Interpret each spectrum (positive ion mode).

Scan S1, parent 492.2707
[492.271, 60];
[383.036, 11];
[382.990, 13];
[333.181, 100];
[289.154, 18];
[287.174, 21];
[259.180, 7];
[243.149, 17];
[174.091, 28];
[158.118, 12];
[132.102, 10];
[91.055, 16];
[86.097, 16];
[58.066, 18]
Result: Tentative composition C25H38N3O7+. (p = 0.52). Eluted at 3.2 min.
Peaks:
  58.066 = C3H8N+
  86.097 = C5H12N+
  91.055 = C7H7+
  132.102 = C6H14NO2+
  158.118 = C8H16NO2+
  174.091 = C11H12NO+
  243.149 = C15H19N2O+
  259.180 = C16H23N2O+
  333.181 = C18H25N2O4+ (loss of C7H13NO3)
  492.271 = C25H38N3O7+ (precursor)

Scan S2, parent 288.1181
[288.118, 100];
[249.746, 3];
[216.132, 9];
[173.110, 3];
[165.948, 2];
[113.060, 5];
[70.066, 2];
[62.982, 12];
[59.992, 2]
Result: Small ions: 113.060 C6H9O2+, 70.066 C4H8N+. Possible markers: 70.066 (proline immonium). Eluted at 3.3 min.

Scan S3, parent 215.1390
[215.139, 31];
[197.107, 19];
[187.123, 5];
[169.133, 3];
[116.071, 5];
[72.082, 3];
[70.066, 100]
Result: Tentatively H-Pro-Val-OH, CC(C)C(NC(=O)C1CCCN1)C(=O)O or a related isomer (C10H18N2O3, [M+H]+). Likely class: Carboxylic acids and derivatives. (p = 0.53). Eluted at 3.3 min.
Peaks:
  70.066 = C4H8N+ (loss of C6H11NO3)
  116.071 = C5H10NO2+ (loss of C5H9NO)
  215.139 = C10H19N2O3+ (precursor)
Chance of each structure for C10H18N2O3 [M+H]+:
  0.38 H-Pro-Val-OH, CC(C)C(NC(=O)C1CCCN1)C(=O)O
  0.62 none of these

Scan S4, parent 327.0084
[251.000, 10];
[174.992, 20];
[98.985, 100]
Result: Tentative composition C9H19Cl3O4P+. Eluted at 3.6 min.

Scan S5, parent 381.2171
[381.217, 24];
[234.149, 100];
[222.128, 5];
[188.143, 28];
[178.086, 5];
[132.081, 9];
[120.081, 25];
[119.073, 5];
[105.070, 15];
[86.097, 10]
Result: Small ions: 132.081 C9H10N+, 120.081 C8H10N+, 105.070 C8H9+, 86.097 C5H12N+. Possible markers: 120.081 (phenylalanine immonium). Tentative formulas, best first: C15H33N4O5S+ (score 0.50, explains 100%). Eluted at 3.9 min.

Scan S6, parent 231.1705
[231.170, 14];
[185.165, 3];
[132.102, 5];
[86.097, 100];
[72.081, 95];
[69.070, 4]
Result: Tentatively ValylIsoleucine, CCC(C)C(NC(=O)C(N)C(C)C)C(=O)O or a related isomer (C11H22N2O3, [M+H]+). Likely class: Carboxylic acids and derivatives. (p = 0.55). Eluted at 4.2 min.
Peaks:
  72.081 = C4H10N+ (loss of C7H13NO3)
  86.097 = C5H12N+ (loss of C6H11NO3)
  132.102 = C6H14NO2+ (loss of C5H9NO)
  231.170 = C11H23N2O3+ (precursor)

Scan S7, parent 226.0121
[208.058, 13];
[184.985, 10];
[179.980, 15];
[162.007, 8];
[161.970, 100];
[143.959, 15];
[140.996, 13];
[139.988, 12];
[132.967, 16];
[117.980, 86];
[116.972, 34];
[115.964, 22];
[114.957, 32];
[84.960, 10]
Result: Likely inorganic or metal-containing ion. (p = 0.80). Eluted at 4.3 min.

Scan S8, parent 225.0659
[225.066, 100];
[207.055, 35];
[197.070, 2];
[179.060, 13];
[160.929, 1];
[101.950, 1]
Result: Likely phenazine-1-carboxylic acid, O=C(O)c1cccc2nc3ccccc3nc12 (C13H8N2O2, [M+H]+). Likely class: Diazanaphthalenes. (p = 0.89). Eluted at 4.7 min.
Peaks:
  179.060 = C12H7N2+ (loss of CH2O2)
  207.055 = C13H7N2O+ (loss of H2O)
  225.066 = C13H9N2O2+ (precursor)
Chance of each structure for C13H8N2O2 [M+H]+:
  0.89 phenazine-1-carboxylic acid, O=C(O)c1cccc2nc3ccccc3nc12
  0.11 none of these

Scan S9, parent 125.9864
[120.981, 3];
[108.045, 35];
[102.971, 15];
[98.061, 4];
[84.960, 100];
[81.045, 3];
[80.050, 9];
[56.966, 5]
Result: Reads as calcium adduct ion (CaC3H4NO2+). (p = 0.65). Eluted at 5.6 min.

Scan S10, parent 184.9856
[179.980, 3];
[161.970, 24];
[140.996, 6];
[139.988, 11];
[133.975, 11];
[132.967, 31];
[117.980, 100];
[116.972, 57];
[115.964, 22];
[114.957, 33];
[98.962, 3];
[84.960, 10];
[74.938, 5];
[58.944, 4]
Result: Likely inorganic or metal-containing ion. (p = 0.80). Eluted at 5.6 min.

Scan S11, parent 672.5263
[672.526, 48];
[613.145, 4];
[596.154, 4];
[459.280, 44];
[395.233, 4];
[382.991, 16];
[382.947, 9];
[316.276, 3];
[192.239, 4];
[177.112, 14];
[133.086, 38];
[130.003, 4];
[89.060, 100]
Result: Ion C34H74NO11+, likely [M+NH4]+ of C34H70O11; structure open. (p = 0.89). Eluted at 6.0 min.
Peaks:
  89.060 = C4H9O2+
  133.086 = C6H13O3+
  177.112 = C8H17O4+
  459.280 = C20H43O11+
  672.526 = C34H74NO11+ (precursor)
Chance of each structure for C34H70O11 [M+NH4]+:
  0.28 CCCCCCCCCCCCCCOCCOCCOCCOCCOCCOCCOCCOCCOCCOCCO
  0.05 CCCCCCCCCCCCC(C)OCCOCCOCCOCCOCCOCCOCCOCCOCCOCCO (in silico)
  0.67 none of these

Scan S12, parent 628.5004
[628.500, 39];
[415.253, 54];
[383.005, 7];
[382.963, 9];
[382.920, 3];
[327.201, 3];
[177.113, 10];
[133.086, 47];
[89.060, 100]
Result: Tentatively CCCCCCCCCCCCCCOCCOCCOCCOCCOCCOCCOCCOCCOCCO or a related isomer (C32H66O10, [M+NH4]+). (p = 0.64). Eluted at 6.0 min.
Peaks:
  89.060 = C4H9O2+
  133.086 = C6H13O3+
  177.113 = C8H17O4+
  628.500 = C32H70NO10+ (precursor)
Chance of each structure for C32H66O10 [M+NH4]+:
  0.64 CCCCCCCCCCCCCCOCCOCCOCCOCCOCCOCCOCCOCCOCCO
  0.36 none of these

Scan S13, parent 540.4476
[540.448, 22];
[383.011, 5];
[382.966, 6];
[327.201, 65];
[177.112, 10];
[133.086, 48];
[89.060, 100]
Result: Tentatively CCCCCCCCCCCCCCOCCOCCOCCOCCOCCOCCOCCO or a related isomer (C28H58O8, [M+NH4]+). (p = 0.61). Eluted at 6.0 min.
Peaks:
  327.201 = C14H31O8+
  540.448 = C28H62NO8+ (precursor)
Chance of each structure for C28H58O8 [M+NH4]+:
  0.61 CCCCCCCCCCCCCCOCCOCCOCCOCCOCCOCCOCCO
  0.39 none of these

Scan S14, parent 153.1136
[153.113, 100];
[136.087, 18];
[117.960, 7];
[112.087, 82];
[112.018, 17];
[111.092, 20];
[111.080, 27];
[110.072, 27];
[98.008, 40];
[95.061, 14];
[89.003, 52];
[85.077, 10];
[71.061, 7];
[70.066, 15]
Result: Tentative composition C7H13N4+. (p = 0.58). Eluted at 6.2 min.
Peaks:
  70.066 = C4H8N+ (loss of C3H5N3)
  71.061 = C3H7N2+ (loss of C4H6N2)
  85.077 = C4H9N2+ (loss of C3H4N2)
  95.061 = C5H7N2+ (loss of C2H6N2)
  110.072 = C5H8N3+ (loss of C2H5N)
  111.092 = C6H11N2+ (loss of CH2N2)
  112.087 = C5H10N3+ (loss of C2H3N)
  136.087 = C7H10N3+ (loss of NH3)
  153.113 = C7H13N4+ (precursor)

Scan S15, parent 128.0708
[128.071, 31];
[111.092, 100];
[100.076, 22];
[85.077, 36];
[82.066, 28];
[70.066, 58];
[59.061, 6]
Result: Ion formula C6H10NO2+; adduct and structure open. Eluted at 6.4 min.

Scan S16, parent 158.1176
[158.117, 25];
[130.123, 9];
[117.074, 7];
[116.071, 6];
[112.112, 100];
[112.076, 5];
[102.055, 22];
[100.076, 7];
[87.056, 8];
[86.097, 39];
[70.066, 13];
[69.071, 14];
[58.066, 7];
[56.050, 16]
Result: Ion C8H16NO2+, likely [M+H]+ of C8H15NO2; structure open. Likely class: Carboxylic acids and derivatives. (p = 0.87). Eluted at 6.5 min.
Peaks:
  56.050 = C3H6N+ (loss of C5H10O2)
  58.066 = C3H8N+ (loss of C5H8O2)
  69.071 = C5H9+ (loss of C3H7NO2)
  70.066 = C4H8N+ (loss of C4H8O2)
  86.097 = C5H12N+ (loss of C3H4O2)
  100.076 = C5H10NO+ (loss of C3H6O)
  102.055 = C4H8NO2+ (loss of C4H8)
  112.076 = C6H10NO+ (loss of C2H6O)
  112.112 = C7H14N+ (loss of CH2O2)
  116.071 = C5H10NO2+ (loss of C3H6)
  130.123 = C7H16NO+ (loss of CO)
  158.117 = C8H16NO2+ (precursor)
Chance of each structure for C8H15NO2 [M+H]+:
  0.13 2-(ethenylamino)-4-methylpentanoic acid, C=CNC(CC(C)C)C(=O)O
  0.04 2-methyl-4-(2-methylpropyl)-1,3-oxazolidin-5-one, CC(C)CC1NC(C)OC1=O
  0.83 none of these

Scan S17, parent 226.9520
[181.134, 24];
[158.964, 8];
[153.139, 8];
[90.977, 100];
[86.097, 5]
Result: Reads as salt cluster ion (C3H3O6Na4+). (p = 0.97). Eluted at 6.7 min.

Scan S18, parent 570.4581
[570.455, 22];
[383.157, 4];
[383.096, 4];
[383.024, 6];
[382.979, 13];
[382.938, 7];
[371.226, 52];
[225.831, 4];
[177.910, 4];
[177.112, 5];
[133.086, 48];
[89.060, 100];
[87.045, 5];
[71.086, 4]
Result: Tentative composition C29H64NO9+. The call may need more than this one scan. (p = 0.82). Eluted at 7.1 min.
Peaks:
  71.086 = C5H11+
  87.045 = C4H7O2+
  89.060 = C4H9O2+
  133.086 = C6H13O3+
  177.112 = C8H17O4+
  570.455 = C29H64NO9+ (precursor)
Chance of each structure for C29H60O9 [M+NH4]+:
  0.15 CCCCCCCCCCCCCOCCOCCOCCOCCOCCOCCOCCOCCO
  0.85 none of these

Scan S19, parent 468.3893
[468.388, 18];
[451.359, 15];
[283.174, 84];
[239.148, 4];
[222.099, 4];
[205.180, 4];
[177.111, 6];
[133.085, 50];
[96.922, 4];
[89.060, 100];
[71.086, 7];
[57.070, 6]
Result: Ion C24H54NO7+, likely [M+NH4]+ of C24H50O7; structure open. Likely class: Organooxygen compounds. A better scan would help confirm this. (p = 0.91). Eluted at 7.3 min.
Peaks:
  57.070 = C4H9+
  71.086 = C5H11+
  468.388 = C24H54NO7+ (precursor)
Chance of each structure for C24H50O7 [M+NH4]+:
  0.41 Hexaethylene glycol monododecyl ether, CCCCCCCCCCCCOCCOCCOCCOCCOCCOCCO
  0.04 CCCCCCCCCCC(C)OCCOCCOCCOCCOCCOCCO (in silico)
  0.03 CCCCCCCC(CCCC)OCCOCCOCCOCCOCCOCCO
  0.52 none of these

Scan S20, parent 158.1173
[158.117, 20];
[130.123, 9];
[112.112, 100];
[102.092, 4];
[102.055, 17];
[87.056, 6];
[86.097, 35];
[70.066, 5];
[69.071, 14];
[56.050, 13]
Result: Ion C8H16NO2+, likely [M+H]+ of C8H15NO2; structure open. Likely class: Carboxylic acids and derivatives. (p = 0.87). Eluted at 7.6 min.
Peaks:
  56.050 = C3H6N+ (loss of C5H10O2)
  69.071 = C5H9+ (loss of C3H7NO2)
  70.066 = C4H8N+ (loss of C4H8O2)
  86.097 = C5H12N+ (loss of C3H4O2)
  102.055 = C4H8NO2+ (loss of C4H8)
  102.092 = C5H12NO+ (loss of C3H4O)
  112.112 = C7H14N+ (loss of CH2O2)
  130.123 = C7H16NO+ (loss of CO)
  158.117 = C8H16NO2+ (precursor)
Chance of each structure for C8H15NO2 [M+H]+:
  0.13 2-(ethenylamino)-4-methylpentanoic acid, C=CNC(CC(C)C)C(=O)O
  0.04 2-methyl-4-(2-methylpropyl)-1,3-oxazolidin-5-one, CC(C)CC1NC(C)OC1=O
  0.83 none of these

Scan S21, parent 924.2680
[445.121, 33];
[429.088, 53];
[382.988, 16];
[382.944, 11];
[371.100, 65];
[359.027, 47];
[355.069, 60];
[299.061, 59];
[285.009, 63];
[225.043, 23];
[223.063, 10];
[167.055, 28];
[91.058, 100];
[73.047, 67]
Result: Likely siloxane background ion. (p = 0.95). Eluted at 7.9 min.

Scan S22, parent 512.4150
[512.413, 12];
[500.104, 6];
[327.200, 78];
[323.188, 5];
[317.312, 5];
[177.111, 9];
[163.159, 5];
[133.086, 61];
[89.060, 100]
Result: Small ions: 133.086 C6H13O3+, 89.060 C4H9O2+. Possible markers: 133.086 (polyethylene glycol unit), 89.060 (polyethylene glycol unit). Eluted at 8.0 min.

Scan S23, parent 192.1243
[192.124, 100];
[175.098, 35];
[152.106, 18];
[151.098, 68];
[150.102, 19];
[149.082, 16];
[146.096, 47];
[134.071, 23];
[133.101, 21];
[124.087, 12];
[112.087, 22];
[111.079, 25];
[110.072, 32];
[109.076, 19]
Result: Tentative composition C9H14N5+. (p = 0.78). Eluted at 8.2 min.
Peaks:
  109.076 = C6H9N2+ (loss of C3H5N3)
  110.072 = C5H8N3+ (loss of C4H6N2)
  112.087 = C5H10N3+ (loss of C4H4N2)
  124.087 = C6H10N3+ (loss of C3H4N2)
  134.071 = C7H8N3+ (loss of C2H6N2)
  149.082 = C7H9N4+ (loss of C2H5N)
  150.102 = C8H12N3+ (loss of CH2N2)
  151.098 = C7H11N4+ (loss of C2H3N)
  152.106 = C7H12N4+•
  175.098 = C9H11N4+ (loss of NH3)
  192.124 = C9H14N5+ (precursor)

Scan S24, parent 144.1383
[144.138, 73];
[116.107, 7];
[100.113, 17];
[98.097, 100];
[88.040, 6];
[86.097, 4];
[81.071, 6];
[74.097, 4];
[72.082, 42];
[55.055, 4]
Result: Ion C8H18NO+, likely [M+H]+ of C8H17NO; structure open. (p = 0.90). Eluted at 8.4 min.
Peaks:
  55.055 = C4H7+ (loss of C4H11NO)
  72.082 = C4H10N+ (loss of C4H8O)
  74.097 = C4H12N+ (loss of C4H6O)
  81.071 = C6H9+ (loss of C2H9NO)
  86.097 = C5H12N+ (loss of C3H6O)
  98.097 = C6H12N+ (loss of C2H6O)
  100.113 = C6H14N+ (loss of C2H4O)
  116.107 = C6H14NO+ (loss of C2H4)
  144.138 = C8H18NO+ (precursor)
Chance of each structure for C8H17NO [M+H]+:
  0.26 3-(diethylamino)butan-2-one, CCN(CC)C(C)C(C)=O
  0.74 none of these

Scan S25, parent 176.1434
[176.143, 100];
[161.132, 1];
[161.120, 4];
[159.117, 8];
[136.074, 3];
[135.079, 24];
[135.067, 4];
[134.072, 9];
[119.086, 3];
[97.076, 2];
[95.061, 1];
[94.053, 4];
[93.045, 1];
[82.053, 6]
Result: Tentative composition C12H18N+. May be an in-source fragment. Eluted at 8.4 min.

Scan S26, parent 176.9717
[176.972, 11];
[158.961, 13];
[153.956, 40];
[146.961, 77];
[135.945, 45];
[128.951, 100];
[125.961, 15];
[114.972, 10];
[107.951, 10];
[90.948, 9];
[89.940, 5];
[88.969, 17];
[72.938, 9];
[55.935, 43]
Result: Likely inorganic or metal-containing ion. (p = 0.80). Eluted at 8.6 min.

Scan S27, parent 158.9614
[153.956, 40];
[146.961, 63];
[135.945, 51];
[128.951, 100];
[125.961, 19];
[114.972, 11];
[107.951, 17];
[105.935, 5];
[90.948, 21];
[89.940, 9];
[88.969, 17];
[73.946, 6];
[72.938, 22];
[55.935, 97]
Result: Likely inorganic or metal-containing ion. (p = 0.80). Eluted at 9.0 min.

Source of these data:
Mass spectrometer: Q Exactive Focus
Preparation in this study: UHPLC-HRMS on a Q Exactive Focus in positive ionisation mode.
Run type: medium control
Method: UHPLC-HRMS Q Exactive Focus positive mode
Project: PA M1 PA14 dataset workshop material
MassIVE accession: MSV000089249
